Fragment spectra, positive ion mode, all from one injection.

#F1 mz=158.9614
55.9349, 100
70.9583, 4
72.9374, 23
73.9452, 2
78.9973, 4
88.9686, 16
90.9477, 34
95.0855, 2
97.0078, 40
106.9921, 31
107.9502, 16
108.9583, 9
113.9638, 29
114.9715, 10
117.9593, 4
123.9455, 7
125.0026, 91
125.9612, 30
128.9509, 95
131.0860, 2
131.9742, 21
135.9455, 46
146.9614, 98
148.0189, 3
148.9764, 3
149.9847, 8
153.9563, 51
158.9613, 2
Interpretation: Likely inorganic or metal-containing ion. (p = 0.80). Retention time: 219 s.

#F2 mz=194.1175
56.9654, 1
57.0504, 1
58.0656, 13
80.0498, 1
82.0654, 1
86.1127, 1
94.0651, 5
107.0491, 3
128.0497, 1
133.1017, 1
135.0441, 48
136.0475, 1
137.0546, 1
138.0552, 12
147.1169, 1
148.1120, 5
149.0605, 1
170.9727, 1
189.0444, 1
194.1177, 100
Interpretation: The ion is C11H16NO2+. (p = 1.00). Retention time: 223 s.
Annotated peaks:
- 194.1177: precursor
- 148.1120: C10H14N+ (CH2O2 lost)
- 138.0552: C7H8NO2+ (C4H8 lost)
- 135.0441: C8H7O2+ (C3H9N lost)
- 107.0491: C7H7O+ (C4H9NO lost)
- 94.0651: C6H8N+
- 58.0656: C3H8N+

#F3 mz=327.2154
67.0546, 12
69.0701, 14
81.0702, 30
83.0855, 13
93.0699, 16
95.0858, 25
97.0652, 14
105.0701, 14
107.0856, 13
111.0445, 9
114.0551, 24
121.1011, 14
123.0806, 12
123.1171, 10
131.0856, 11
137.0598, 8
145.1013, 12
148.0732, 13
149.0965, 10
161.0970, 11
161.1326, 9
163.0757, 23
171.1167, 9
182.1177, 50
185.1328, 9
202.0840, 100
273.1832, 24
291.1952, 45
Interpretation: Ion formula probably C18H31O5+. A better scan would help confirm this. (p = 0.88). Retention time: 218 s.
Annotated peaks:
- 291.1952: C18H27O3+ (2 H2O lost)
- 171.1167: C13H15+
- 163.0757: C10H11O2+
- 161.1326: C12H17+
- 161.0970: C11H13O+
- 149.0965: C10H13O+
- 145.1013: C11H13+
- 137.0598: C8H9O2+
- 131.0856: C10H11+
- 123.1171: C9H15+
- 123.0806: C8H11O+
- 121.1011: C9H13+
- 111.0445: C6H7O2+
- 107.0856: C8H11+
- 105.0701: C8H9+
- 97.0652: C6H9O+
- 95.0858: C7H11+
- 93.0699: C7H9+
- 83.0855: C6H11+
- 81.0702: C6H9+
- 69.0701: C5H9+
- 67.0546: C5H7+

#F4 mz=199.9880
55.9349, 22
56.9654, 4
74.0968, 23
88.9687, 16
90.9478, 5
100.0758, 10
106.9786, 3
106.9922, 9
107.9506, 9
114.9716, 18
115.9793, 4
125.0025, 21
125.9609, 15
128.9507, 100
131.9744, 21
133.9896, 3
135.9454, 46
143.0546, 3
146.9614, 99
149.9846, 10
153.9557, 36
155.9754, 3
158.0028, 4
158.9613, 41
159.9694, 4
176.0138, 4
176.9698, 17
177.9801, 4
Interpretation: Likely inorganic or metal-containing ion. (p = 0.80). Retention time: 226 s.

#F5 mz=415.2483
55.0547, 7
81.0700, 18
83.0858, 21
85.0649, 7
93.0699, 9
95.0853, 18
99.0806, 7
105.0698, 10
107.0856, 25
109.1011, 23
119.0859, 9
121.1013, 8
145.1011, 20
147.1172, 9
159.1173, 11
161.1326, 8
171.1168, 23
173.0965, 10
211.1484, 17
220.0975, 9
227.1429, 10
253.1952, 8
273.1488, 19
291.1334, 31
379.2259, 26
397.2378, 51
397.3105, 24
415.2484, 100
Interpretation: Mass differences fit H2O to 397.2378, C6H10O5 to 253.1952. Small ions: 171.1168 C13H15+, 161.1326 C12H17+, 159.1173 C12H15+, 147.1172 C11H15+, 145.1011 C11H13+, 121.1013 C9H13+, 119.0859 C9H11+, 109.1011 C8H13+, 107.0856 C8H11+, 105.0698 C8H9+, 99.0806 C6H11O+, 95.0853 C7H11+, 93.0699 C7H9+, 85.0649 C5H9O+, 83.0858 C6H11+, 81.0700 C6H9+, 55.0547 C4H7+. No confident formula. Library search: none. Retention time: 222 s.

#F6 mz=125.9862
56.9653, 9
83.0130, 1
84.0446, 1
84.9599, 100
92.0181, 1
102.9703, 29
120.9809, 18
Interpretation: Likely calcium adduct ion: CaC3H4NO2+. (p = 0.65). Retention time: 220 s.

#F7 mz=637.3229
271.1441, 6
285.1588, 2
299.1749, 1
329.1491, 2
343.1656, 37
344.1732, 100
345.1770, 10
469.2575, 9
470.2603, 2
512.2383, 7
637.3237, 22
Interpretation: Ion formula probably C34H45N4O8+. Another ion of the same compound would help confirm this. (p = 0.74). Retention time: 215 s.
Annotated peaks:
- 637.3237: precursor
- 512.2383: C27H34N3O7+
- 469.2575: C28H37O6+
- 344.1732: C19H24N2O4+•
- 343.1656: C19H23N2O4+
- 271.1441: C16H19N2O2+

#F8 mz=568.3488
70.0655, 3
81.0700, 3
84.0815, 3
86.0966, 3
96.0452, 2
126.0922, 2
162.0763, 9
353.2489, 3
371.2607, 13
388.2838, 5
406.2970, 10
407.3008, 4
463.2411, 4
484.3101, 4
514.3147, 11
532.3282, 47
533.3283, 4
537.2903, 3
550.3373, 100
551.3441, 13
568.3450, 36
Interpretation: Mass differences fit H2O to 550.3373, 2 H2O to 532.3282, C6H10O5 to 406.2970. No confident formula. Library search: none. Retention time: 225 s.

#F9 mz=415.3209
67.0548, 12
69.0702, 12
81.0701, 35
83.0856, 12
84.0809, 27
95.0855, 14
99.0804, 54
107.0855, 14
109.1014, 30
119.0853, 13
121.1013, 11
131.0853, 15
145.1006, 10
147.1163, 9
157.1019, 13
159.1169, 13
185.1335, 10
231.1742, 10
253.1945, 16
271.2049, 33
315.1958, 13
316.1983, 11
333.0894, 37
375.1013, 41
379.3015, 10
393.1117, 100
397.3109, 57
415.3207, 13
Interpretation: Mass differences fit H2O to 397.3109, 2 H2O to 379.3015. Small ions: 159.1169 C12H15+, 157.1019 C12H13+, 147.1163 C11H15+, 145.1006 C11H13+, 131.0853 C10H11+, 121.1013 C9H13+, 119.0853 C9H11+, 109.1014 C8H13+, 107.0855 C8H11+, 99.0804 C6H11O+, 95.0855 C7H11+, 84.0809 C5H10N+, 83.0856 C6H11+, 81.0701 C6H9+, 69.0702 C5H9+, 67.0548 C5H7+. No confident formula. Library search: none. Retention time: 220 s.

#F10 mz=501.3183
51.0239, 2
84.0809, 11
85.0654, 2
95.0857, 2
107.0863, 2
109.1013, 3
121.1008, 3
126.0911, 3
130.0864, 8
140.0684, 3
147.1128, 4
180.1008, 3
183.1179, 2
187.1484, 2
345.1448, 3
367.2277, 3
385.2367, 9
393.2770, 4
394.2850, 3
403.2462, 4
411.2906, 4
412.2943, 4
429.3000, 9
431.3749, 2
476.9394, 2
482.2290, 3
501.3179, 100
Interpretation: Small ions: 147.1128 C6H15N2O2+, 130.0864 C6H12NO2+, 121.1008 C9H13+, 109.1013 C8H13+, 107.0863 C8H11+, 95.0857 C7H11+, 85.0654 C5H9O+, 84.0809 C5H10N+. No confident formula. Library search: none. Retention time: 218 s.

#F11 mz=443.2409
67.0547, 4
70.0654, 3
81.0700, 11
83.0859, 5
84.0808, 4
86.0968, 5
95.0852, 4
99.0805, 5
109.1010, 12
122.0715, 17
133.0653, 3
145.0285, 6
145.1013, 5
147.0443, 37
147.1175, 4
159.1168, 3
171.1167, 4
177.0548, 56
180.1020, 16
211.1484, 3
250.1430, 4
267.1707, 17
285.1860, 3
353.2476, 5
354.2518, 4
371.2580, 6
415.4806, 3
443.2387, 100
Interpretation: C24H36NaO6+; most likely C24H36O6 as [M+Na]+. No structure assigned. A better scan would help confirm this. (p = 0.71). Retention time: 218 s.
Annotated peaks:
- 443.2387: precursor
- 285.1860: C19H25O2+
- 211.1484: C16H19+
- 177.0548: C10H9O3+
- 171.1167: C13H15+
- 159.1168: C12H15+
- 147.1175: C11H15+
- 147.0443: C9H7O2+
- 145.1013: C11H13+
- 145.0285: C9H5O2+
- 133.0653: C9H9O+
- 109.1010: C8H13+
- 99.0805: C6H11O+
- 95.0852: C7H11+
- 83.0859: C6H11+
- 81.0700: C6H9+
- 67.0547: C5H7+

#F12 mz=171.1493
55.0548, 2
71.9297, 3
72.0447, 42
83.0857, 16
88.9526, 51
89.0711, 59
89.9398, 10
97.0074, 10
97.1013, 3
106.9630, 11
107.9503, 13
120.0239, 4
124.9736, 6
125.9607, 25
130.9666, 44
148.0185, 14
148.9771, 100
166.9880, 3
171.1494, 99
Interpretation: Ion formula probably C9H19N2O+. Some main peaks are unassigned, so the spectrum may be mixed. Retention time: 224 s.

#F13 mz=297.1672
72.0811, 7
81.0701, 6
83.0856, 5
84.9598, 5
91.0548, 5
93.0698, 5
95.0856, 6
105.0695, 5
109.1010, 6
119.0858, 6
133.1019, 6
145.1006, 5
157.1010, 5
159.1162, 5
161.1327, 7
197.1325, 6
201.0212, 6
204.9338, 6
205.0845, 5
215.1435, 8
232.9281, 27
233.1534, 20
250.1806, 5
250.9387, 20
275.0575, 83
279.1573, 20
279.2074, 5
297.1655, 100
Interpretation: Mass differences fit H2O to 279.1573. Small ions: 161.1327 C12H17+, 159.1162 C12H15+, 157.1010 C12H13+, 145.1006 C11H13+, 133.1019 C10H13+, 119.0858 C9H11+, 109.1010 C8H13+, 105.0695 C8H9+, 95.0856 C7H11+, 93.0698 C7H9+, 91.0548 C7H7+, 83.0856 C6H11+, 81.0701 C6H9+, 72.0811 C4H10N+. No confident formula. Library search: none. Retention time: 222 s.

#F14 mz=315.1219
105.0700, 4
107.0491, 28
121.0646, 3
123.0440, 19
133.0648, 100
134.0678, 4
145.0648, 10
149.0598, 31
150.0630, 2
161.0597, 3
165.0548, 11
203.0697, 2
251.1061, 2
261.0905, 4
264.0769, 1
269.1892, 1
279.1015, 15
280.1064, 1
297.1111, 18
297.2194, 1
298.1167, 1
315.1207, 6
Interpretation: Tentatively 6-Hydroxyenterolactone, O=C1OCC(Cc2cccc(O)c2)C1Cc1cc(O)ccc1O or a related isomer (C18H18O5, [M+H]+). (p = 0.52). Retention time: 213 s.
Chance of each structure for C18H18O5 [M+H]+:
- 5-Hydroxyenterolactone, O=C1OCC(Cc2cccc(O)c2)C1Cc1cc(O)cc(O)c1 (26%)
- 4'-Hydroxyenterolactone, O=C1OCC(Cc2ccc(O)c(O)c2)C1Cc1cccc(O)c1 (10%)
- 4-Hydroxyenterolactone, O=C1OCC(Cc2cccc(O)c2)C1Cc1ccc(O)c(O)c1 (8%)
- 6'-Hydroxyenterolactone, O=C1OCC(Cc2cc(O)ccc2O)C1Cc1cccc(O)c1 (4%)
- 6-Hydroxyenterolactone, O=C1OCC(Cc2cccc(O)c2)C1Cc1cc(O)ccc1O (4%)
- none of these (48%)
Annotated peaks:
- 315.1207: precursor
- 297.1111: C18H17O4+ (H2O lost)
- 279.1015: C18H15O3+ (2 H2O lost)
- 261.0905: C18H13O2+ (3 H2O lost)
- 165.0548: C9H9O3+
- 149.0598: C9H9O2+
- 145.0648: C10H9O+
- 133.0648: C9H9O+
- 123.0440: C7H7O2+
- 107.0491: C7H7O+

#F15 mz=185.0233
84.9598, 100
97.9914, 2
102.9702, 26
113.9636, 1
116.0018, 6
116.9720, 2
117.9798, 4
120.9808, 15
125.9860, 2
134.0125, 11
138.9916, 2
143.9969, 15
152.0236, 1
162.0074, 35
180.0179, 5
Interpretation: Likely calcium adduct ion: CaC5H9N2O3+. (p = 0.93). Retention time: 213 s.

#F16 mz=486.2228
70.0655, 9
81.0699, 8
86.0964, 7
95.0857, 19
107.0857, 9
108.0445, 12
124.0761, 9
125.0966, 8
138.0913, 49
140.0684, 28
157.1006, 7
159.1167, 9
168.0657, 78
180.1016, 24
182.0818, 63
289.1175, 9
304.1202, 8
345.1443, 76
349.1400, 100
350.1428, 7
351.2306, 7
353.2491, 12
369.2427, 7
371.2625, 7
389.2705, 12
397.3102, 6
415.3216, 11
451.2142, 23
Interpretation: Small ions: 168.0657 C8H10NO3+, 159.1167 C12H15+, 157.1006 C12H13+, 138.0913 C8H12NO+, 125.0966 C8H13O+, 124.0761 C7H10NO+, 108.0445 C6H6NO+, 107.0857 C8H11+, 95.0857 C7H11+, 86.0964 C5H12N+, 81.0699 C6H9+, 70.0655 C4H8N+. Formula candidates: C25H32N3O7+ (79% of fragment height). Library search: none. Retention time: 217 s.

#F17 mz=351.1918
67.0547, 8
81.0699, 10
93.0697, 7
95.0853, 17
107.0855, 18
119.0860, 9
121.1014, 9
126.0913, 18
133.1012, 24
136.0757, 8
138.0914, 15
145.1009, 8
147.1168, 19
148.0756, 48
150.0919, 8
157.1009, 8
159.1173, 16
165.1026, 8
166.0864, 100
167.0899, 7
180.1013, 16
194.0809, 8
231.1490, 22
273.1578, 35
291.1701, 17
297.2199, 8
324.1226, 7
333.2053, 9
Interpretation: Ion formula probably C18H27N2O5+. (p = 0.50). Retention time: 213 s.
Annotated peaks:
- 291.1701: C16H23N2O3+ (C2H4O2 lost)
- 231.1490: C14H19N2O+
- 194.0809: C10H12NO3+
- 180.1013: C10H14NO2+
- 166.0864: C9H12NO2+
- 165.1026: C9H13N2O+
- 159.1173: C12H15+
- 157.1009: C12H13+
- 150.0919: C9H12NO+
- 148.0756: C9H10NO+
- 147.1168: C11H15+
- 145.1009: C11H13+
- 138.0914: C8H12NO+
- 136.0757: C8H10NO+
- 133.1012: C10H13+
- 126.0913: C7H12NO+
- 121.1014: C9H13+
- 119.0860: C9H11+
- 107.0855: C8H11+
- 95.0853: C7H11+
- 93.0697: C7H9+
- 81.0699: C6H9+
- 67.0547: C5H7+

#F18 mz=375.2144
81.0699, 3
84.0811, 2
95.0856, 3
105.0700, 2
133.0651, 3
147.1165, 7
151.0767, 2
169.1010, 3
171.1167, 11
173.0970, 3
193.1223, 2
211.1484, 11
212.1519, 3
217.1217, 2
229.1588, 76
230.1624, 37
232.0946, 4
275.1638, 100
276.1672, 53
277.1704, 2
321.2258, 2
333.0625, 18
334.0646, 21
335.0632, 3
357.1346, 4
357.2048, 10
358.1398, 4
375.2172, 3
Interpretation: Ion formula probably C20H32NaO5+. (p = 0.70). Retention time: 215 s.
Annotated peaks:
- 375.2172: precursor
- 357.2048: C20H30NaO4+ (H2O lost)
- 275.1638: C17H23O3+
- 229.1588: C16H21O+
- 171.1167: C13H15+
- 147.1165: C11H15+

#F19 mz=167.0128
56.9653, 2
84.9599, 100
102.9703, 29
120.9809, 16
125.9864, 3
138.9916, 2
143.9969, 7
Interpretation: Likely inorganic or metal-containing ion. (p = 0.80). Retention time: 219 s.

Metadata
Species: Rattus norvegicus
Mass spectrometer: maXis
Preparation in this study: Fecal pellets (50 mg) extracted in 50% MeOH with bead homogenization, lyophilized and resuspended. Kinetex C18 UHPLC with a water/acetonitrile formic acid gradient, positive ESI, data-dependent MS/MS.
Run details: material: feces; method: C18 reverse-phase LC-MS/MS, positive polarity
Study: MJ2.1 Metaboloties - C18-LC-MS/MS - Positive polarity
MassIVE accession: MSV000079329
